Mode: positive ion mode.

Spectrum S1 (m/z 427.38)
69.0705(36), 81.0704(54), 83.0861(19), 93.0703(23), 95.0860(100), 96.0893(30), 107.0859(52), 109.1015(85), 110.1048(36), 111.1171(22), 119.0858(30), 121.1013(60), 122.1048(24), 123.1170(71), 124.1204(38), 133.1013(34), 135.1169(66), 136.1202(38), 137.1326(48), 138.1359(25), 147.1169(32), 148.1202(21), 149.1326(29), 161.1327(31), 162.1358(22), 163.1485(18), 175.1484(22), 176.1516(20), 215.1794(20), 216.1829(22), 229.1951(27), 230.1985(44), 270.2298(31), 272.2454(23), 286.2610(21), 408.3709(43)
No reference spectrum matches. Formula: undetermined. Fragments with one fitting formula: 163.1485 C12H19+, 161.1327 C12H17+, 149.1326 C11H17+, 147.1169 C11H15+, 137.1326 C10H17+, 135.1169 C10H15+, 133.1013 C10H13+, 123.1170 C9H15+, 121.1013 C9H13+, 119.0858 C9H11+, 111.1171 C8H15+, 109.1015 C8H13+, 107.0859 C8H11+, 95.0860 C7H11+, 93.0703 C7H9+, 83.0861 C6H11+, 81.0704 C6H9+. It comes off at 477 s.

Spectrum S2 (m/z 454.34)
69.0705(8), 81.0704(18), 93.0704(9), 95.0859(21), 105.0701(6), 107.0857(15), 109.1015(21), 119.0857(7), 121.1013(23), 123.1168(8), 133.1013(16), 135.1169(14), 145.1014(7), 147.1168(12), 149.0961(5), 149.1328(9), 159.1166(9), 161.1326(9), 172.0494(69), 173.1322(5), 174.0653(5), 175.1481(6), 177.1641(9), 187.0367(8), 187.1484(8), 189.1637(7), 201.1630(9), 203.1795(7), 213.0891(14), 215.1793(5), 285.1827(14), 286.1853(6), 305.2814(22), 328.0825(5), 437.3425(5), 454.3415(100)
Tentative composition C30H45O3+. What was isolated is the M+1 isotope of that ion. (p = 0.83). It comes off at 471 s.

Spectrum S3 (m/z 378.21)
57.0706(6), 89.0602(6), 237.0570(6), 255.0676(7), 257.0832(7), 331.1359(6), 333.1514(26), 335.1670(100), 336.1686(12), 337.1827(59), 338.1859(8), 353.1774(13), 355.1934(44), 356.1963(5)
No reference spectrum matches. Formula: undetermined. Fragments with one fitting formula: 89.0602 C4H9O2+. It comes off at 470 s.

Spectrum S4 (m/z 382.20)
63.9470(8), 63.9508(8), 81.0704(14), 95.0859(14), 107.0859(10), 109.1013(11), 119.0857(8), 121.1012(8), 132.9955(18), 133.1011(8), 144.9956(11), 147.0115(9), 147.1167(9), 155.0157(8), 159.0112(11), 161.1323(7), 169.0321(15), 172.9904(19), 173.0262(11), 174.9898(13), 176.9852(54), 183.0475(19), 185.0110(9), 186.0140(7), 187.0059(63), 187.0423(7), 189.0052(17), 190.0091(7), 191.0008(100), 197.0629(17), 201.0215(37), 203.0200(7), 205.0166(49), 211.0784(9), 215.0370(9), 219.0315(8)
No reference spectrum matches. Formula: undetermined. Fragments with one fitting formula: 161.1323 C12H17+, 147.1167 C11H15+, 133.1011 C10H13+, 121.1012 C9H13+, 119.0857 C9H11+, 109.1013 C8H13+, 107.0859 C8H11+, 95.0859 C7H11+, 81.0704 C6H9+. It comes off at 470 s.

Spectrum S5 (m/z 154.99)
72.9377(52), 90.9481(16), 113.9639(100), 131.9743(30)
Likely inorganic or metal-containing ion. (p = 0.80). It comes off at 474 s.

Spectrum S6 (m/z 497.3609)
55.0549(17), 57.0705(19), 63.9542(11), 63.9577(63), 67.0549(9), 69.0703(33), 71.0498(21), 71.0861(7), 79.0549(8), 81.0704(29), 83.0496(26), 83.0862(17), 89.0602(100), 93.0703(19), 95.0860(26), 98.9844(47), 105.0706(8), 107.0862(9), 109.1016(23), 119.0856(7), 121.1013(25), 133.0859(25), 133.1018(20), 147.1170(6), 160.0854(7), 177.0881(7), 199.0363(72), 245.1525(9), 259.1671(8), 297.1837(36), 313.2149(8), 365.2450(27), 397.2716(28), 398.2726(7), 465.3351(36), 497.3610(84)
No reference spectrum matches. Formula: undetermined. Fragments with one fitting formula: 147.1170 C11H15+, 133.0859 C6H13O3+, 121.1013 C9H13+, 119.0856 C9H11+, 109.1016 C8H13+, 95.0860 C7H11+, 93.0703 C7H9+, 89.0602 C4H9O2+, 83.0496 C5H7O+, 81.0704 C6H9+, 69.0703 C5H9+. Commonly read as 133.0859 (polyethylene glycol unit), 89.0602 (polyethylene glycol unit), though other structures fit. It comes off at 477 s.

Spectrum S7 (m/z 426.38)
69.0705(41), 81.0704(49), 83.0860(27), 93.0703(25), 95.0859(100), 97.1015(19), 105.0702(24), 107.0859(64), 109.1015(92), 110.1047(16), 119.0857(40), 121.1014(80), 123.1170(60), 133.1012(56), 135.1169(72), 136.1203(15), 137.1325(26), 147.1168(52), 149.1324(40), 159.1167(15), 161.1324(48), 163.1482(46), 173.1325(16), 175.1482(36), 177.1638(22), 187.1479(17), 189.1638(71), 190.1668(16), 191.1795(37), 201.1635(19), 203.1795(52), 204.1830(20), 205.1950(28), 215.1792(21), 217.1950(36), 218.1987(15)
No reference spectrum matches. Formula: undetermined. Fragments with one fitting formula: 173.1325 C13H17+, 163.1482 C12H19+, 161.1324 C12H17+, 159.1167 C12H15+, 149.1324 C11H17+, 147.1168 C11H15+, 137.1325 C10H17+, 135.1169 C10H15+, 133.1012 C10H13+, 123.1170 C9H15+, 121.1014 C9H13+, 119.0857 C9H11+, 109.1015 C8H13+, 107.0859 C8H11+, 105.0702 C8H9+, 97.1015 C7H13+, 95.0859 C7H11+, 93.0703 C7H9+, 83.0860 C6H11+, 81.0704 C6H9+. It comes off at 474 s.

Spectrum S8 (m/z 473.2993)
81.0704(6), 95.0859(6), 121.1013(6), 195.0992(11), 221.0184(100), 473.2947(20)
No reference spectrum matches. Formula: undetermined. Fragments with one fitting formula: 121.1013 C9H13+, 95.0859 C7H11+, 81.0704 C6H9+. It comes off at 476 s.

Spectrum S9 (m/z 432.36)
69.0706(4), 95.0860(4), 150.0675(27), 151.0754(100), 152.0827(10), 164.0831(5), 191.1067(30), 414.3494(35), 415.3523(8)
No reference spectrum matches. Formula: undetermined. Fragments with one fitting formula: 151.0754 C9H11O2+. It comes off at 472 s.

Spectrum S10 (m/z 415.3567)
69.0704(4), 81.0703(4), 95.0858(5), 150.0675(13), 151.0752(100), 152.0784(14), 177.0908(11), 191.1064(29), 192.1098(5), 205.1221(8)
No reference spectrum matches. Formula: undetermined. It comes off at 472 s.

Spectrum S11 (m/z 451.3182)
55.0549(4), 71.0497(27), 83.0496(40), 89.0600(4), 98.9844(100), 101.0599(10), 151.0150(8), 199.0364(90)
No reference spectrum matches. Formula: undetermined. Fragments with one fitting formula: 101.0599 C5H9O2+, 83.0496 C5H7O+, 71.0497 C4H7O+. It comes off at 476 s.

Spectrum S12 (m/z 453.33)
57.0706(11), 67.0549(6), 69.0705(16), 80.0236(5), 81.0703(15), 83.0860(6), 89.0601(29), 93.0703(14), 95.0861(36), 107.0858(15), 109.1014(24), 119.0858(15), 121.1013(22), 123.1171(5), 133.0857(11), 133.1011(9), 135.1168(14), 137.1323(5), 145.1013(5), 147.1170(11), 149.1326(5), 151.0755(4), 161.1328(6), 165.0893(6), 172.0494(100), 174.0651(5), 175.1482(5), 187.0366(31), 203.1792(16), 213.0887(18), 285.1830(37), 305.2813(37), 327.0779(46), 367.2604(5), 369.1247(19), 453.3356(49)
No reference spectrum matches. Formula: undetermined. Fragments with one fitting formula: 161.1328 C12H17+, 149.1326 C11H17+, 147.1170 C11H15+, 145.1013 C11H13+, 135.1168 C10H15+, 133.1011 C10H13+, 133.0857 C6H13O3+, 121.1013 C9H13+, 119.0858 C9H11+, 109.1014 C8H13+, 107.0858 C8H11+, 95.0861 C7H11+, 93.0703 C7H9+, 89.0601 C4H9O2+, 83.0860 C6H11+, 81.0703 C6H9+. Commonly read as 89.0601 (polyethylene glycol unit), though other structures fit. It comes off at 471 s.

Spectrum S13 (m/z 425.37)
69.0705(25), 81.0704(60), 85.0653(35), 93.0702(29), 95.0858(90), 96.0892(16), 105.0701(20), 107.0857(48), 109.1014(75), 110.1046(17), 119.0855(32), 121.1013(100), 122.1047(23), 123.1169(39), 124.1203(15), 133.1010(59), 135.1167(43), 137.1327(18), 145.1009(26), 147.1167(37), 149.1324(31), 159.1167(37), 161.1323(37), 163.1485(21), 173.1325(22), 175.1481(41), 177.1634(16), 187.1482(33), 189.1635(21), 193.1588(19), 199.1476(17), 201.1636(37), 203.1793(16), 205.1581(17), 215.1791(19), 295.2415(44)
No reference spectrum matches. Formula: undetermined. Fragments with one fitting formula: 173.1325 C13H17+, 163.1485 C12H19+, 161.1323 C12H17+, 159.1167 C12H15+, 149.1324 C11H17+, 147.1167 C11H15+, 145.1009 C11H13+, 137.1327 C10H17+, 135.1167 C10H15+, 133.1010 C10H13+, 123.1169 C9H15+, 121.1013 C9H13+, 119.0855 C9H11+, 109.1014 C8H13+, 107.0857 C8H11+, 105.0701 C8H9+, 95.0858 C7H11+, 93.0702 C7H9+, 85.0653 C5H9O+, 81.0704 C6H9+. It comes off at 471 s.

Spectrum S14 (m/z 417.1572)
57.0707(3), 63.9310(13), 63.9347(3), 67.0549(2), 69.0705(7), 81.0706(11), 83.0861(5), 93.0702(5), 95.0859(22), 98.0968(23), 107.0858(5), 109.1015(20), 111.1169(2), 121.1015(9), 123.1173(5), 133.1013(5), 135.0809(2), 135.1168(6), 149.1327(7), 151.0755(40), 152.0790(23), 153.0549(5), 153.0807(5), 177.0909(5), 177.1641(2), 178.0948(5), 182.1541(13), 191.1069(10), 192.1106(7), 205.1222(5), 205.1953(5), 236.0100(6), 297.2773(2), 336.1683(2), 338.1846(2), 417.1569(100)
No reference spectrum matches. Formula: undetermined. Fragments with one fitting formula: 153.0549 C8H9O3+, 151.0755 C9H11O2+, 149.1327 C11H17+, 135.1168 C10H15+, 135.0809 C9H11O+, 133.1013 C10H13+, 123.1173 C9H15+, 121.1015 C9H13+, 111.1169 C8H15+, 109.1015 C8H13+, 107.0858 C8H11+, 98.0968 C6H12N+, 95.0859 C7H11+, 93.0702 C7H9+. It comes off at 472 s.

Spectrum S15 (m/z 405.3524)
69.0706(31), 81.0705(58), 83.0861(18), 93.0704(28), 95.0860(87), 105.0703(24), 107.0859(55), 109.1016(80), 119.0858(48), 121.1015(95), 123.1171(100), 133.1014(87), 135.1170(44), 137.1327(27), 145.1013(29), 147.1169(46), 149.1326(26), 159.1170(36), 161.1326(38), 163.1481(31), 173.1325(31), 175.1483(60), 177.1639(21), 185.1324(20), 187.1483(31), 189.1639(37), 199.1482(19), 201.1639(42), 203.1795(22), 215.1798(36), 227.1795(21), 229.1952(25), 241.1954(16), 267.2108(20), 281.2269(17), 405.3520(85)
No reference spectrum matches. Formula: undetermined. Fragments with one fitting formula: 173.1325 C13H17+, 163.1481 C12H19+, 161.1326 C12H17+, 159.1170 C12H15+, 149.1326 C11H17+, 147.1169 C11H15+, 145.1013 C11H13+, 137.1327 C10H17+, 135.1170 C10H15+, 133.1014 C10H13+, 123.1171 C9H15+, 121.1015 C9H13+, 119.0858 C9H11+, 109.1016 C8H13+, 107.0859 C8H11+, 105.0703 C8H9+, 95.0860 C7H11+, 93.0704 C7H9+. It comes off at 470 s.

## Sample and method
Source: Euphorbiaceae
Mass spectrometer: Q-Exactive Plus
Preparation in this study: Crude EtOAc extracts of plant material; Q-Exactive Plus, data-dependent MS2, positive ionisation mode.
This injection: extract: ethyl acetate; method: Q-Exactive Plus, ddMS2, positive mode; setting: New Caledonia; material: plant crude extract
Dataset: New Caledonian Euphorbiaceae part1
Keywords: euphorbiaceae, new-caledonia
MassIVE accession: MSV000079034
